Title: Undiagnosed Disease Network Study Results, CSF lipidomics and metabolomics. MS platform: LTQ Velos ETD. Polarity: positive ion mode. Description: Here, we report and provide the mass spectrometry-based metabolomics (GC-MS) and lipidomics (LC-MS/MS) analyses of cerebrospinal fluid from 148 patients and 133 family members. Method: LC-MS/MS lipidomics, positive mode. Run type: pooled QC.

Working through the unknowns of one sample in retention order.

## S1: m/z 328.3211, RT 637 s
++++ (70-100%):
311.2950 [C20H39O2+ (NH3 lost)], 328.3216 [C20H42NO2+ (precursor)]
++ (10-30%):
95.0854 [C7H11+], 310.3110 [C20H40NO+ (H2O lost)]
+ (0-10%):
97.1011 [C7H13+], 109.1012 [C8H13+], 111.1169, 123.1170 [C9H15+], 215.0708, 267.2686 [C18H35O+ (C2H7NO lost)]
Result: Likely NAE 18:0, CCCCCCCCCCCCCCCCCC(=O)NCCO or a close isomer (C20H41NO2, [M+H]+).
Structure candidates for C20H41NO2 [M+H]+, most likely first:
  NAE 18:0, CCCCCCCCCCCCCCCCCC(=O)NCCO: 0.70
  not listed: 0.30

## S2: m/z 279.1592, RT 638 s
++++ (70-100%):
149.0237 [C8H5O3+ (C8H18O lost)]
+++ (30-70%):
279.1570 [C16H23O4+ (precursor)]
+ (0-10%):
95.0855, 109.1013 [C8H13+ (C8H10O4 lost)], 123.0803, 137.0971 [C9H13O+ (C7H10O3 lost)], 243.1377 [C16H19O2+ (2 H2O lost)], 261.1463, 261.1843
Result: Likely formula C16H22O4 ([M+H]+, ion C16H23O4+). Likely class: Benzene and substituted derivatives.
Structure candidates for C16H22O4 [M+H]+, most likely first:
  Dibutyl phthalate, CCCCOC(=O)c1ccccc1C(=O)OCCCC: 0.30
  Diisobutyl phthalate, CC(C)COC(=O)c1ccccc1C(=O)OCC(C)C: 0.07
  MEHP, CCCCC(CC)COC(=O)c1ccccc1C(=O)O: 0.05
  not listed: 0.58

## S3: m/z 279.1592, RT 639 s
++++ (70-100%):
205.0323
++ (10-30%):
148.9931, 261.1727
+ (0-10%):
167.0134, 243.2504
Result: The ion is C16H23O4+. A better scan would help confirm this. Some main peaks are unassigned, so the spectrum may be mixed.

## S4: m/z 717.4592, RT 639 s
++++ (70-100%):
191.1433 [C13H19O+ (*Cc1c(C)cc(C(C)(C)C)c(O)c1C)]
++ (10-30%):
135.0806 [C9H11O+]
+ (0-10%):
149.0963 [C10H13O+], 163.1486, 323.2238 [C20H27N4+]
Result: [M+NH4]+ of C42H57N3O6, probably Antioxidant TH-1790, Cc1cc(C(C)(C)C)c(O)c(C)c1Cn1c(=O)n(Cc2c(C)cc(C(C)(C)C)c(O)c2C)c(=O)n(Cc2c(C)cc(C(C)(C)C)c(O)c2C)c1=O.
Structure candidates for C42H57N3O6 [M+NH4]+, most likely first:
  Antioxidant TH-1790, Cc1cc(C(C)(C)C)c(O)c(C)c1Cn1c(=O)n(Cc2c(C)cc(C(C)(C)C)c(O)c2C)c(=O)n(Cc2c(C)cc(C(C)(C)C)c(O)c2C)c1=O: 0.81
  not listed: 0.19

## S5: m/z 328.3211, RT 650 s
++++ (70-100%):
311.2949 [C20H39O2+ (NH3 lost)], 328.3216 [C20H42NO2+ (precursor)]
+++ (30-70%):
310.3107 [C20H40NO+ (H2O lost)]
++ (10-30%):
95.0853 [C7H11+]
+ (0-10%):
97.1011 [C7H13+], 109.1011 [C8H13+], 111.1168 [C8H15+], 123.1170 [C9H15+], 215.0701, 267.2684 [C18H35O+ (C2H7NO lost)]
Result: Likely NAE 18:0, CCCCCCCCCCCCCCCCCC(=O)NCCO or a close isomer (C20H41NO2, [M+H]+). Likely class: Organonitrogen compounds.
Structure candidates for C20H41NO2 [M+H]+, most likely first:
  NAE 18:0, CCCCCCCCCCCCCCCCCC(=O)NCCO: 0.70
  not listed: 0.30

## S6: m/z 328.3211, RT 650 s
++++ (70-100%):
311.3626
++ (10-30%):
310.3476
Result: The ion is C20H42NO2+. A better scan would help confirm this. Some main peaks are unassigned, so the spectrum may be mixed.

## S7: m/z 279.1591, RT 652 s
++++ (70-100%):
149.0236 [C8H5O3+ (C8H18O lost)]
+++ (30-70%):
279.1569 [C16H23O4+ (precursor)]
+ (0-10%):
109.1012, 123.0810 [C8H11O+ (C8H12O3 lost)], 137.0963, 221.1154, 233.1157, 243.1376, 261.1473, 261.2207
Result: Likely formula C16H22O4 ([M+H]+, ion C16H23O4+). Likely class: Benzene and substituted derivatives.
Structure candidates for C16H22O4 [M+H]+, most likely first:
  Dibutyl phthalate, CCCCOC(=O)c1ccccc1C(=O)OCCCC: 0.30
  Diisobutyl phthalate, CC(C)COC(=O)c1ccccc1C(=O)OCC(C)C: 0.07
  MEHP, CCCCC(CC)COC(=O)c1ccccc1C(=O)O: 0.05
  not listed: 0.58

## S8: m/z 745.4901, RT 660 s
++++ (70-100%):
219.1745 [C15H23O+]
+ (0-10%):
163.1118 [C11H15O+], 184.0732
Result: [M+NH4]+ of C44H61N3O6; a weak lead is CC(C)(C)c1cc(O)ccc1Cn1c(=O)n(Cc2cc(C(C)(C)C)c(O)c(C(C)(C)C)c2)c(=O)n(Cc2cc(C(C)(C)C)c(O)c(C(C)(C)C)c2)c1=O or something close to it. This ion alone may not settle the call.

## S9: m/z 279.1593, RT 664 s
++++ (70-100%):
149.0237 [C8H5O3+ (C8H18O lost)]
++ (10-30%):
279.1570 [C16H23O4+ (precursor)]
+ (0-10%):
121.1004, 123.0804, 137.0971 [C9H13O+ (C7H10O3 lost)], 261.1486 [C16H21O3+ (H2O lost)]
Result: Likely formula C16H22O4 ([M+H]+, ion C16H23O4+). Likely class: Benzene and substituted derivatives. A better scan would help confirm this.
Structure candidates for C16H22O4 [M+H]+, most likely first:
  Dibutyl phthalate, CCCCOC(=O)c1ccccc1C(=O)OCCCC: 0.26
  Diisobutyl phthalate, CC(C)COC(=O)c1ccccc1C(=O)OCC(C)C: 0.06
  Octyl hydrogen phthalate, CCCCCCCCOC(=O)c1ccccc1C(=O)O: 0.06
  Butyl isobutyl phthalate, CCCCOC(=O)c1ccccc1C(=O)OCC(C)C: 0.03
  not listed: 0.59

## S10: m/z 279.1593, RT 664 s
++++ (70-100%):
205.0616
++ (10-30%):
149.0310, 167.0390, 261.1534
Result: The ion is C16H23O4+. A better scan would help confirm this. Some main peaks are unassigned, so the spectrum may be mixed.

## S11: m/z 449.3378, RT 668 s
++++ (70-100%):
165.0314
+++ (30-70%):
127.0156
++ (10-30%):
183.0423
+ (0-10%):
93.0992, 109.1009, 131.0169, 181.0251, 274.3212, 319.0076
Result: Best ion formula, uncertain: C26H45N2O4+. A better scan would help confirm this. Some main peaks are unassigned, so the spectrum may be mixed.

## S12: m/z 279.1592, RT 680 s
++++ (70-100%):
149.0237 [C8H5O3+ (C8H18O lost)]
++ (10-30%):
279.1573 [C16H23O4+ (precursor)]
Result: [M+H]+ of C16H22O4; a weak lead is Dibutyl phthalate, CCCCOC(=O)c1ccccc1C(=O)OCCCC or something close to it. Likely class: Benzene and substituted derivatives.
Structure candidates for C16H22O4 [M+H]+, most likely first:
  Dibutyl phthalate, CCCCOC(=O)c1ccccc1C(=O)OCCCC: 0.51
  Diisobutyl phthalate, CC(C)COC(=O)c1ccccc1C(=O)OCC(C)C: 0.07
  MEHP, CCCCC(CC)COC(=O)c1ccccc1C(=O)O: 0.05
  not listed: 0.37

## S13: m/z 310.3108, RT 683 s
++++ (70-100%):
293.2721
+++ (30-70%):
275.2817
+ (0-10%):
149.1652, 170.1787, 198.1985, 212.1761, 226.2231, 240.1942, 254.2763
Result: Best ion formula, uncertain: C20H40NO+.

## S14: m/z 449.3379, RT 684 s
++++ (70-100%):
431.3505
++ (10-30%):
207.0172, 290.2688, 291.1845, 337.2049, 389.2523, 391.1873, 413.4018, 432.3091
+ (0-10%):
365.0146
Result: Best ion formula, uncertain: C26H45N2O4+. A better scan would help confirm this.

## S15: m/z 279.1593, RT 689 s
++++ (70-100%):
149.0236 [C8H5O3+ (C8H18O lost)]
++ (10-30%):
279.1577 [C16H23O4+ (precursor)]
+ (0-10%):
137.0961 [C9H13O+ (C7H10O3 lost)], 261.1483
Result: [M+H]+ of C16H22O4; a weak lead is Dibutyl phthalate, CCCCOC(=O)c1ccccc1C(=O)OCCCC or something close to it. Likely class: Benzene and substituted derivatives.
Structure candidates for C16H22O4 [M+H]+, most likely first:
  Dibutyl phthalate, CCCCOC(=O)c1ccccc1C(=O)OCCCC: 0.50
  Diisobutyl phthalate, CC(C)COC(=O)c1ccccc1C(=O)OCC(C)C: 0.07
  MEHP, CCCCC(CC)COC(=O)c1ccccc1C(=O)O: 0.05
  not listed: 0.38
